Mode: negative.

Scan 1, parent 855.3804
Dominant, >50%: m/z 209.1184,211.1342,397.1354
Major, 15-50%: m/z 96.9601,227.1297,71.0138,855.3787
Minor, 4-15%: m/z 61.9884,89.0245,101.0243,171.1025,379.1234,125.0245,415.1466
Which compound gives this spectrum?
By mass alone: 171.1025 C9H15O3-, 125.0245 C6H5O3-, 101.0243 C4H5O3-, 89.0245 C3H5O3-, 71.0138 C3H3O2-. CE 27.5.

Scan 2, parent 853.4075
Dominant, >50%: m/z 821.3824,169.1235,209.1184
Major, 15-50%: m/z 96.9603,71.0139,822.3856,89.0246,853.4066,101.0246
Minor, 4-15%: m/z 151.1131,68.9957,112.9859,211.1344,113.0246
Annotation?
Mass differences fit CH4O to 821.3824. By mass alone: 169.1235 C10H17O2-, 151.1131 C10H15O-, 113.0246 C5H5O3-, 101.0246 C4H5O3-, 89.0246 C3H5O3-, 71.0139 C3H3O2-. Commonly read as 89.0246 (lactate), though other structures fit. CE 27.5.

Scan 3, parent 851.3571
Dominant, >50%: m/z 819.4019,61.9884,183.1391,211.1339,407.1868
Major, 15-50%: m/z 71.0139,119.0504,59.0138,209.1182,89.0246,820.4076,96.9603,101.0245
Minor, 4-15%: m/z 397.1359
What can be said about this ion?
By mass alone: 101.0245 C4H5O3-, 89.0246 C3H5O3-, 71.0139 C3H3O2-, 59.0138 C2H3O2-. Commonly read as 89.0246 (lactate), though other structures fit. CE 27.5.

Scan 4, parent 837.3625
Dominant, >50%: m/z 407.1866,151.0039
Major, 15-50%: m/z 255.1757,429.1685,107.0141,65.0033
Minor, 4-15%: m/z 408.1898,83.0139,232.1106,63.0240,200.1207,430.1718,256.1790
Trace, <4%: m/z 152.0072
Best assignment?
By mass alone: 83.0139 C4H3O2-, 63.0240 C5H3-. CE 27.5.

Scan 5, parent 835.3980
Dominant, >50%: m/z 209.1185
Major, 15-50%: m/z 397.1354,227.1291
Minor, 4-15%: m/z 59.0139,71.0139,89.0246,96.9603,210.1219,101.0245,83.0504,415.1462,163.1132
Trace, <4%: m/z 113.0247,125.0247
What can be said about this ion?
By mass alone: 101.0245 C4H5O3-, 89.0246 C3H5O3-, 83.0504 C5H7O-, 71.0139 C3H3O2-, 59.0139 C2H3O2-. CE 27.5.

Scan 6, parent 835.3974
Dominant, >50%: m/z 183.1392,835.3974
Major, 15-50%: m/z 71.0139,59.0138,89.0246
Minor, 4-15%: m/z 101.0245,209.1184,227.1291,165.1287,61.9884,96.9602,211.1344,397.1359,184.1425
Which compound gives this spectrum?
Tentative composition C39H63O19-. Confidence 0.86. CE 27.5.
Annotated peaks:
  59.0138 C2H3O2-
  71.0139 C3H3O2-
  89.0246 C3H5O3-
  101.0245 C4H5O3-
  165.1287 C11H17O-
  183.1392 C11H19O2-
  209.1184 C12H17O3-
  211.1344 C12H19O3-
  227.1291 C12H19O4-
  397.1359 C15H25O12-
  835.3974 C39H63O19- (precursor)

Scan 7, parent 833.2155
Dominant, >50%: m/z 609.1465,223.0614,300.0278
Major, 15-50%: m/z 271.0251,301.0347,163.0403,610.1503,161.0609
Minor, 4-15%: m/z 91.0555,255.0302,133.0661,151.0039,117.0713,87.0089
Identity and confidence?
Tentative composition C38H41O21-. Confidence 0.69. CE 27.5.
Annotated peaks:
  87.0089 C3H3O3-
  91.0555 C7H7-
  117.0713 C9H9-
  133.0661 C9H9O-
  161.0609 C10H9O2-
  163.0403 C9H7O3-
  223.0614 C11H11O5-
  300.0278 C15H8O7-•
  609.1465 C27H29O16-

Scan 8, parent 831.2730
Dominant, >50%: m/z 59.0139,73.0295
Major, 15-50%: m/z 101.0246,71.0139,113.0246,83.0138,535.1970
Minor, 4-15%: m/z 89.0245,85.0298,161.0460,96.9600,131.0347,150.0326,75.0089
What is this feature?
By mass alone: 161.0460 C6H9O5-, 113.0246 C5H5O3-, 101.0246 C4H5O3-, 89.0245 C3H5O3-, 85.0298 C4H5O2-, 83.0138 C4H3O2-, 73.0295 C3H5O2-, 71.0139 C3H3O2-, 59.0139 C2H3O2-. Commonly read as 113.0246 (hexuronic acid or hexose fragment), though other structures fit. CE 27.5.

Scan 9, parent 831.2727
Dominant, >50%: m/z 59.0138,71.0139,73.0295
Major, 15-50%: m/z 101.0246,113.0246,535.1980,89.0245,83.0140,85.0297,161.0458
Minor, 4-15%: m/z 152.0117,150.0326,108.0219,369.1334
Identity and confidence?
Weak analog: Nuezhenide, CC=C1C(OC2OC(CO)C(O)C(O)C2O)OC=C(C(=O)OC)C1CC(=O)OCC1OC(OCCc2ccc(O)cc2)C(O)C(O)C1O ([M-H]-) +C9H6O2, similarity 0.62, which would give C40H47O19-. By mass alone: 161.0458 C6H9O5-, 113.0246 C5H5O3-, 101.0246 C4H5O3-, 89.0245 C3H5O3-, 85.0297 C4H5O2-, 83.0140 C4H3O2-, 73.0295 C3H5O2-, 71.0139 C3H3O2-, 59.0138 C2H3O2-. Commonly read as 161.0458 (hexose fragment), 113.0246 (hexuronic acid or hexose fragment), 89.0245 (lactate), though other structures fit. CE 27.5.

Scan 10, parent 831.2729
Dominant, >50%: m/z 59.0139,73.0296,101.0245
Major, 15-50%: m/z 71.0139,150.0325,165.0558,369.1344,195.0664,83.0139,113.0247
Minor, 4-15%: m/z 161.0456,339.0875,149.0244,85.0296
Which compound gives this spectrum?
By mass alone: 161.0456 C6H9O5-, 149.0244 C8H5O3-, 113.0247 C5H5O3-, 101.0245 C4H5O3-, 85.0296 C4H5O2-, 83.0139 C4H3O2-, 73.0296 C3H5O2-, 71.0139 C3H3O2-, 59.0139 C2H3O2-. Commonly read as 113.0247 (hexuronic acid or hexose fragment), though other structures fit. CE 27.5.

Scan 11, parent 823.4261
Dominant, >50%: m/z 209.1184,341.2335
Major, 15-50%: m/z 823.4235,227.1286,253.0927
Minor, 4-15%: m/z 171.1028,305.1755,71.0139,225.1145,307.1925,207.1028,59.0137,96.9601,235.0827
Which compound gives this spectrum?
By mass alone: 171.1028 C9H15O3-, 71.0139 C3H3O2-, 59.0137 C2H3O2-. CE 27.5.

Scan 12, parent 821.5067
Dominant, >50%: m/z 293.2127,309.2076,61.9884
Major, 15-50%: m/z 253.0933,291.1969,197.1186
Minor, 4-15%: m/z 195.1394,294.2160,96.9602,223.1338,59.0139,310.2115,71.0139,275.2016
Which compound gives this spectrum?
By mass alone: 71.0139 C3H3O2-, 59.0139 C2H3O2-. CE 27.5.

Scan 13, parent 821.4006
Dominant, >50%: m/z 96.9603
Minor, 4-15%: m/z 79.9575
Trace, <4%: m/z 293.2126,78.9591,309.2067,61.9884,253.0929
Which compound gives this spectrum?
Tentative composition C39H65O16S-. Confidence 0.54. CE 27.5.
Annotated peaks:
  96.9603 HO4S-

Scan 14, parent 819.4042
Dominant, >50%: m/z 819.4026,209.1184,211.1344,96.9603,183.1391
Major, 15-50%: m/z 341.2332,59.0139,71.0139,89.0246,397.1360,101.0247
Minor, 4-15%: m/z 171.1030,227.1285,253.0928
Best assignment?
By mass alone: 171.1030 C9H15O3-, 101.0247 C4H5O3-, 89.0246 C3H5O3-, 71.0139 C3H3O2-, 59.0139 C2H3O2-. Commonly read as 89.0246 (lactate), though other structures fit. CE 27.5.

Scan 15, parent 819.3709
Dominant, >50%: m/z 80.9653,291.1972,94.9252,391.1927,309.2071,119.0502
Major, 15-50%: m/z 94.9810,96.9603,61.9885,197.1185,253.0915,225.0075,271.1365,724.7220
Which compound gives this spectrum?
By mass alone: 119.0502 C8H7O-. CE 27.5.

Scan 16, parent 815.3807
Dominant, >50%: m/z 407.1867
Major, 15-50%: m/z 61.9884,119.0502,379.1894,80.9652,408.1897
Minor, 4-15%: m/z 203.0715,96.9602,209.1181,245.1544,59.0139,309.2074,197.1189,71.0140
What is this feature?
Tentative composition C50H55O10-. Confidence 0.51. CE 27.5.
Annotated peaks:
  59.0139 C2H3O2-
  71.0140 C3H3O2-
  119.0502 C8H7O-
  197.1189 C11H17O3-
  203.0715 C12H11O3-
  209.1181 C12H17O3-
  245.1544 C16H21O2-
  309.2074 C18H29O4-
  407.1867 C25H27O5-

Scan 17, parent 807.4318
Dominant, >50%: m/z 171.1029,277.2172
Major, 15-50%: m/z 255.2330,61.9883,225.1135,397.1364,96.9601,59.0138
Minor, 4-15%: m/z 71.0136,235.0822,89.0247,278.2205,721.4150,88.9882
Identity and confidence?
By mass alone: 171.1029 C9H15O3-, 89.0247 C3H5O3-, 71.0136 C3H3O2-, 59.0138 C2H3O2-. CE 27.5.

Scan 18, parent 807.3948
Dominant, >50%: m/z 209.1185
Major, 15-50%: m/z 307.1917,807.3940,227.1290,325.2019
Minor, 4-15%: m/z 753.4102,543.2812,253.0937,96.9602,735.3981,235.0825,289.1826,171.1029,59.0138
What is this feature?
By mass alone: 171.1029 C9H15O3-, 59.0138 C2H3O2-. CE 27.5.

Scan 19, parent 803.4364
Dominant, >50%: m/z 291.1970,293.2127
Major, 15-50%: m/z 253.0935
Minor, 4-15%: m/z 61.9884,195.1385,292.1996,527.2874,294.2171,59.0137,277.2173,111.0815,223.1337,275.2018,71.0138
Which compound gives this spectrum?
By mass alone: 111.0815 C7H11O-, 59.0137 C2H3O2-. CE 27.5.

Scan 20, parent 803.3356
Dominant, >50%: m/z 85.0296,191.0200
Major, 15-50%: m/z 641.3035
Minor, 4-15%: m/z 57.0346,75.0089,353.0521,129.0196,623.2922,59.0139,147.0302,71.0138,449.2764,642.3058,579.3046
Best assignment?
Ion C37H55O19-, likely [M-H]- of C37H56O19; structure open. Confidence 0.85. CE 27.5.
Annotated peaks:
  57.0346 C3H5O-
  59.0139 C2H3O2-
  71.0138 C3H3O2-
  75.0089 C2H3O3-
  85.0296 C4H5O2-
  129.0196 C5H5O4-
  147.0302 C5H7O5-
  191.0200 C6H7O7-
  353.0521 C15H13O10-
  449.2764 C22H41O9-
  579.3046 C27H47O13-
  623.2922 C28H47O15-
  641.3035 C28H49O16-

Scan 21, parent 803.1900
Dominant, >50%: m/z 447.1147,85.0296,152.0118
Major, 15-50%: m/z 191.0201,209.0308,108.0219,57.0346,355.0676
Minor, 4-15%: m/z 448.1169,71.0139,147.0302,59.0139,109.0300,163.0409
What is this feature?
Tentative composition C33H39O23-. Confidence 0.57. CE 27.5.
Annotated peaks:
  57.0346 C3H5O-
  59.0139 C2H3O2-
  71.0139 C3H3O2-
  85.0296 C4H5O2-
  108.0219 C6H4O2-•
  109.0300 C6H5O2-
  147.0302 C5H7O5-
  152.0118 C7H4O4-•
  163.0409 C9H7O3-
  191.0201 C6H7O7-
  209.0308 C6H9O8-
  355.0676 C15H15O10-
  447.1147 C18H23O13-

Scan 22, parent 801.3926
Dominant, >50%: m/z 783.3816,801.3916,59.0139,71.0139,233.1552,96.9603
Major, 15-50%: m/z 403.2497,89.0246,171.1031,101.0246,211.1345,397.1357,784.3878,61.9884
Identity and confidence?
Tentative composition C39H61O17-. Confidence 0.56. CE 27.5.
Annotated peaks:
  59.0139 C2H3O2-
  71.0139 C3H3O2-
  89.0246 C3H5O3-
  101.0246 C4H5O3-
  171.1031 C9H15O3-
  211.1345 C12H19O3-
  233.1552 C15H21O2-
  397.1357 C15H25O12-
  403.2497 C24H35O5-
  783.3816 C39H59O16- (H2O lost)
  801.3916 C39H61O17- (precursor)

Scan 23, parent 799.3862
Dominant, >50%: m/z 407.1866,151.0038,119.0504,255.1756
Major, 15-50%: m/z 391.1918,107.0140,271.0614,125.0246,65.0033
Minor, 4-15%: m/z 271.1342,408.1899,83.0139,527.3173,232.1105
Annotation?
By mass alone: 125.0246 C6H5O3-, 83.0139 C4H3O2-. CE 27.5.

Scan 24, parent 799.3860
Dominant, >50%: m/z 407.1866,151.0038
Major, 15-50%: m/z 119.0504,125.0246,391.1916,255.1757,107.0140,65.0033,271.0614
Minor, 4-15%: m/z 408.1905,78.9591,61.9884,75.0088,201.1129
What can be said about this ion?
By mass alone: 125.0246 C6H5O3-, 75.0088 C2H3O3-. CE 27.5.

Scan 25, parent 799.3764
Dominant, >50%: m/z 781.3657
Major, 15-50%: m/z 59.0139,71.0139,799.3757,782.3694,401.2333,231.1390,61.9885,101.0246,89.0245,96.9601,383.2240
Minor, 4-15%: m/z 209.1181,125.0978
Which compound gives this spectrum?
Mass differences fit H2O to 781.3657. By mass alone: 125.0978 C8H13O-, 101.0246 C4H5O3-, 89.0245 C3H5O3-, 71.0139 C3H3O2-, 59.0139 C2H3O2-. Commonly read as 89.0245 (lactate), though other structures fit. CE 27.5.

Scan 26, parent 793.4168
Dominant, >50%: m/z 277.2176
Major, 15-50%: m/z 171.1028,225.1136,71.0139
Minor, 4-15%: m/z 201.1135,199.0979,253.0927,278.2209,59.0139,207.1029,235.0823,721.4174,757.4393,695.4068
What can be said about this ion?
By mass alone: 171.1028 C9H15O3-, 71.0139 C3H3O2-, 59.0139 C2H3O2-. CE 27.5.

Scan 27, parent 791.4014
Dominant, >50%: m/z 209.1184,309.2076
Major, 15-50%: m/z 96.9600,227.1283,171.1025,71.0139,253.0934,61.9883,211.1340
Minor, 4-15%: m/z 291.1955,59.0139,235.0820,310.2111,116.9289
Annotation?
By mass alone: 171.1025 C9H15O3-, 71.0139 C3H3O2-, 59.0139 C2H3O2-. CE 27.5.

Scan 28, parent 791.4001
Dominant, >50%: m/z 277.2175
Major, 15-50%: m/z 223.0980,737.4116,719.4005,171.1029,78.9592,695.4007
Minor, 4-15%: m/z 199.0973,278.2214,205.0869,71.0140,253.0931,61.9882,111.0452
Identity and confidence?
By mass alone: 171.1029 C9H15O3-, 111.0452 C6H7O2-, 71.0140 C3H3O2-. CE 27.5.

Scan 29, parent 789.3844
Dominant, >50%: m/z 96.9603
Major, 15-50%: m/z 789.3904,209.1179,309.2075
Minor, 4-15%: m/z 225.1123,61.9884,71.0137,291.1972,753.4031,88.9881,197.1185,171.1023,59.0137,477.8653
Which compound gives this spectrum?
By mass alone: 71.0137 C3H3O2-, 59.0137 C2H3O2-. CE 27.5.

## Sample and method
Source given for the study: Rhynchosia volubilis
MS platform: Q Exactive
Title: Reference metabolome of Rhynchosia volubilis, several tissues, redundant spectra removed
